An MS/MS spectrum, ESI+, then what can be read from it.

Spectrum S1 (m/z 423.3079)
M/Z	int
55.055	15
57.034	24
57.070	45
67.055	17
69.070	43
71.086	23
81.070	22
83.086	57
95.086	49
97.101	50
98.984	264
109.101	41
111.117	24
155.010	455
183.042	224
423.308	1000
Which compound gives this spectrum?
Small ions: 111.117 C8H15+, 109.101 C8H13+, 97.101 C7H13+, 95.086 C7H11+, 83.086 C6H11+, 71.086 C5H11+, 69.070 C5H9+, 57.070 C4H9+, 57.034 C3H5O+. RT 8.1 min.

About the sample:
Sample origin: Homo sapiens
Instrument: Q Exactive
Sample: material: stool; time: visit 1; method: C18 reverse phase, positive mode, Q Exactive; treatment: sleep restriction/sleep loss; extract: ethanol-water (9:1)
Dataset: ONR Primary - Stool
Tags: metabolomics, GNPS, Humans, Sleep
MassIVE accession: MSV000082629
